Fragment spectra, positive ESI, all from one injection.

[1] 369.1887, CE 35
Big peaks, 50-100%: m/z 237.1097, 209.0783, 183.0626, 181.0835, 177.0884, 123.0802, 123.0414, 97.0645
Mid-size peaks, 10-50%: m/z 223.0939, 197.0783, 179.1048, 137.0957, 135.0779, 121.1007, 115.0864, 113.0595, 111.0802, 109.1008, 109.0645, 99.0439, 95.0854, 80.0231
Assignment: Likely formula C17H30O7 ([M+Na]+, ion C17H30NaO7+). (p = 0.87). Retention 12.8 min.
Fragment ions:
- m/z 237.1097 C11H18NaO4+ (C6H12O3 lost)
- m/z 223.0939 C10H16NaO4+ (C7H14O3 lost)
- m/z 209.0783 C9H14NaO4+ (C8H16O3 lost)
- m/z 197.0783 C8H14NaO4+ (C9H16O3 lost)
- m/z 183.0626 C7H12NaO4+ (C10H18O3 lost)
- m/z 181.0835 C8H14NaO3+ (C9H16O4 lost)
- m/z 179.1048 C9H16NaO2+ (C8H14O5 lost)
- m/z 177.0884 C9H14NaO2+ (C8H16O5 lost)
- m/z 137.0957 C9H13O+
- m/z 135.0779 C7H12NaO+
- m/z 123.0802 C8H11O+
- m/z 123.0414 C5H8NaO2+
- m/z 121.1007 C9H13+
- m/z 113.0595 C6H9O2+
- m/z 111.0802 C7H11O+
- m/z 109.1008 C8H13+
- m/z 109.0645 C7H9O+
- m/z 99.0439 C5H7O2+
- m/z 97.0645 C6H9O+
- m/z 95.0854 C7H11+

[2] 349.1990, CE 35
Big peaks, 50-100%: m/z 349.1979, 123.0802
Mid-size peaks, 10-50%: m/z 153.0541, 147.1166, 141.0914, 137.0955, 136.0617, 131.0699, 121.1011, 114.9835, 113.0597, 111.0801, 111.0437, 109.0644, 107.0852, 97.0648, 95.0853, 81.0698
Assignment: Ion formula probably C18H30NaO5+. The call may need more than this one scan. (p = 0.52). Retention 12.8 min.
Fragment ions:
- m/z 349.1979 C18H30NaO5+ precursor
- m/z 153.0541 C8H9O3+ (C10H21NaO2 lost)
- m/z 147.1166 C11H15+
- m/z 141.0914 C8H13O2+
- m/z 137.0955 C9H13O+
- m/z 131.0699 C6H11O3+
- m/z 123.0802 C8H11O+
- m/z 121.1011 C9H13+
- m/z 113.0597 C6H9O2+
- m/z 111.0801 C7H11O+
- m/z 111.0437 C6H7O2+
- m/z 109.0644 C7H9O+
- m/z 107.0852 C8H11+
- m/z 97.0648 C6H9O+
- m/z 95.0853 C7H11+
- m/z 81.0698 C6H9+

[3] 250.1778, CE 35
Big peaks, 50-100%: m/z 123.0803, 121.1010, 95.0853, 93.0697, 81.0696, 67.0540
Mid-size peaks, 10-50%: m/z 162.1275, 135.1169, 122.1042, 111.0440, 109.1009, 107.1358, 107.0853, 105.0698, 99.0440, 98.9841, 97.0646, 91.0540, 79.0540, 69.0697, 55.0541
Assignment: Likely formula C13H25NO2 ([M+Na]+, ion C13H25NNaO2+). This ion alone may not settle the call. (p = 0.80). Retention 12.8 min.
Fragment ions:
- m/z 162.1275 C11H16N+ (C2H9NaO2 lost)
- m/z 135.1169 C10H15+ (C3H10NNaO2 lost)
- m/z 123.0803 C8H11O+ (C5H14NNaO lost)
- m/z 121.1010 C9H13+ (C4H12NNaO2 lost)
- m/z 111.0440 C6H7O2+ (C7H18NNa lost)
- m/z 109.1009 C8H13+ (C5H12NNaO2 lost)
- m/z 107.0853 C8H11+ (C5H14NNaO2 lost)
- m/z 105.0698 C8H9+ (C5H16NNaO2 lost)
- m/z 99.0440 C5H7O2+ (C8H18NNa lost)
- m/z 97.0646 C6H9O+ (C7H16NNaO lost)
- m/z 95.0853 C7H11+ (C6H14NNaO2 lost)
- m/z 93.0697 C7H9+ (C6H16NNaO2 lost)
- m/z 91.0540 C7H7+ (C6H18NNaO2 lost)
- m/z 81.0696 C6H9+ (C7H16NNaO2 lost)
- m/z 79.0540 C6H7+ (C7H18NNaO2 lost)
- m/z 69.0697 C5H9+ (C8H16NNaO2 lost)
- m/z 67.0540 C5H7+ (C8H18NNaO2 lost)
- m/z 55.0541 C4H7+ (C9H18NNaO2 lost)

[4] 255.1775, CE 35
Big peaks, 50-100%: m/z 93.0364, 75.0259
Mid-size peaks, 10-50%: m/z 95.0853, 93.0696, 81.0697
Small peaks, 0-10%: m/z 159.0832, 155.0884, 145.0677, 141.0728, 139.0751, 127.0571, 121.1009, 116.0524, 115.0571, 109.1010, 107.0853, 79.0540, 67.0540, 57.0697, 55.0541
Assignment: Candidate ion formulas, none certain: C15H27OS+ (94% of fragment height). Under C15H27OS+: peaks explained: 159.0832 C8H15OS+, 155.0884 C9H15S+, 145.0677 C7H13OS+, 141.0728 C8H13S+, 121.1009 C9H13+, 115.0571 C6H11S+, 109.1010 C8H13+, 107.0853 C8H11+, 95.0853 C7H11+, 93.0696 C7H9+, 93.0364 C3H9OS+, 81.0697 C6H9+, 79.0540 C6H7+, 75.0259 C3H7S+, 67.0540 C5H7+, 57.0697 C4H9+. Retention 12.9 min.

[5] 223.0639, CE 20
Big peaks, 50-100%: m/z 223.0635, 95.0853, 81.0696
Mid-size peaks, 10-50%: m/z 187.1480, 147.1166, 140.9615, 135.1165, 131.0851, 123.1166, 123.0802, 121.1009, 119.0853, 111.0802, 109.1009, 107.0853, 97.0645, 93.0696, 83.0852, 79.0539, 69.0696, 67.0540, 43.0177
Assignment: Low-mass fragments fit 131.0851 C10H11+, 119.0853 C9H11+, 111.0802 C7H11O+, 107.0853 C8H11+, 97.0645 C6H9O+, 95.0853 C7H11+, 93.0696 C7H9+, 83.0852 C6H11+, 81.0696 C6H9+, 79.0539 C6H7+, 69.0696 C5H9+, 67.0540 C5H7+, 43.0177 C2H3O+. Retention 12.9 min.

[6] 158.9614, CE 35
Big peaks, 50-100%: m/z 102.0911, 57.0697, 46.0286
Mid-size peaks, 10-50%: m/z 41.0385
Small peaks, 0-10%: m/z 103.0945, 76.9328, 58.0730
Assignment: Likely iron adduct ion: FeC3H5NO3+. This scan alone may not settle the call. (p = 0.95) The spectrum may be mixed. Retention 12.9 min.

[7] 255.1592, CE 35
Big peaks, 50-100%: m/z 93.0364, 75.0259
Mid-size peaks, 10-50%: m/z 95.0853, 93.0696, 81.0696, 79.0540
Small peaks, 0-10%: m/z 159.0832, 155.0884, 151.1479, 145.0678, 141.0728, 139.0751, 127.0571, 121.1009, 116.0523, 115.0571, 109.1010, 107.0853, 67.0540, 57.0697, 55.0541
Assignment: Ion formula probably C14H23O4+. This scan alone may not settle the call. Much of the strong signal is not assigned to this ion. The spectrum may be mixed. Retention 12.9 min.

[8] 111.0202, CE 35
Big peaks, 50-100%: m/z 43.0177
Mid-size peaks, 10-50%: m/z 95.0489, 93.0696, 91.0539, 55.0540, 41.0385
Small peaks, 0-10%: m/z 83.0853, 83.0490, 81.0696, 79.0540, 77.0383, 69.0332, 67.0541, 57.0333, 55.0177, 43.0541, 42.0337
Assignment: Low-mass fragments fit 55.0177 C3H3O+, 43.0177 C2H3O+. Retention 12.9 min.

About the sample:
Organism or sample type: Homo sapiens
Acquired on: Thermo Orbitrap Fusion Lumos Tribrid
Study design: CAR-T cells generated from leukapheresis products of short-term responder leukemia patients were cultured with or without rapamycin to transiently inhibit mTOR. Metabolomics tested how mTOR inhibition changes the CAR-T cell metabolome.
Sample metadata: health: leukemia, short-term responder to CD19 CAR T therapy; method: reversed-phase positive mode; material: CAR-T cells; treatment: rapamycin (mTOR inhibitor); outcome: Short term responders
Title: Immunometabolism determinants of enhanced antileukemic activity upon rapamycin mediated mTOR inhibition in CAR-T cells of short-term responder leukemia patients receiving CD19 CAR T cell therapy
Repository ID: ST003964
